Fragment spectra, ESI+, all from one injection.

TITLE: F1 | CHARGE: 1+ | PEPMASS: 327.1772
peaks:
327.178 / 999 = C15H28NaO6+ precursor
253.140 / 46 = C12H22NaO4+ (C3H6O2 lost)
98.984 / 11
233.036 / 8
ID: Tentatively the lipid MG 12:1;O2 (C15H28O6, [M+Na]+). (p = 0.61). RT = 507 s

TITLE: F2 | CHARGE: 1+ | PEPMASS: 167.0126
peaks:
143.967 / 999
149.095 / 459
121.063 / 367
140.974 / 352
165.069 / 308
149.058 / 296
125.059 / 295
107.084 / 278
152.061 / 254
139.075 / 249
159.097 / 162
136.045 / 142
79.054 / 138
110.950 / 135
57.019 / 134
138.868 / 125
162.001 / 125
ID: Reads as inorganic or metal-containing ion. A better scan would help confirm this. (p = 0.76). RT = 495 s

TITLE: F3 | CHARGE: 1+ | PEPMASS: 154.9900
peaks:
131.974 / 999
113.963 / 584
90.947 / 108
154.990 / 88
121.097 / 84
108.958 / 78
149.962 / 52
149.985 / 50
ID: Reads as inorganic or metal-containing ion. (p = 0.80). RT = 491 s

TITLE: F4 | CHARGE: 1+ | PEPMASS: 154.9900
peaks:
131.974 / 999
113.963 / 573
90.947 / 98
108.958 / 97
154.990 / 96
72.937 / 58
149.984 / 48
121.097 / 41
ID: Reads as inorganic or metal-containing ion. (p = 0.80). RT = 504 s

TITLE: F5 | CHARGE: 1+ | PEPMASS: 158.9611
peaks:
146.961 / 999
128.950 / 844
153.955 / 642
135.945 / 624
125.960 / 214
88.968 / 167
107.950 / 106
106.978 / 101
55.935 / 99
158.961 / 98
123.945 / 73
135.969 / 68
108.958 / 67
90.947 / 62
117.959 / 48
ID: Reads as inorganic or metal-containing ion. (p = 0.80). RT = 483 s

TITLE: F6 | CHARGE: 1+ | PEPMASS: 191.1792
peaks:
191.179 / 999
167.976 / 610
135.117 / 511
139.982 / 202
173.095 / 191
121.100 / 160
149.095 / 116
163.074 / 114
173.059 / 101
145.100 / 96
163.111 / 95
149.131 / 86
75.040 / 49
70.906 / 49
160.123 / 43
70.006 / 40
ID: The ion is C14H23+. A better scan would help confirm this. RT = 501 s

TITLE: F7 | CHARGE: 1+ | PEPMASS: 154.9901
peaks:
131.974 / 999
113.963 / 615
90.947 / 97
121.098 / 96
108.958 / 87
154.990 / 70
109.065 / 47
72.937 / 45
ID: Reads as inorganic or metal-containing ion. (p = 0.80). RT = 489 s

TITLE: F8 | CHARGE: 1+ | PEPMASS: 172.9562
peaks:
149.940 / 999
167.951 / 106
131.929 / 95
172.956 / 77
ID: Reads as inorganic or metal-containing ion. (p = 0.80). RT = 493 s

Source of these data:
Mass spectrometer: LTQ Orbitrap Elite
Study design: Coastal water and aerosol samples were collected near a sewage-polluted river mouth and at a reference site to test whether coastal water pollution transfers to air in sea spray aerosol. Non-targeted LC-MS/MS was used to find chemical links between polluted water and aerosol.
Sample: run type: blank
Project: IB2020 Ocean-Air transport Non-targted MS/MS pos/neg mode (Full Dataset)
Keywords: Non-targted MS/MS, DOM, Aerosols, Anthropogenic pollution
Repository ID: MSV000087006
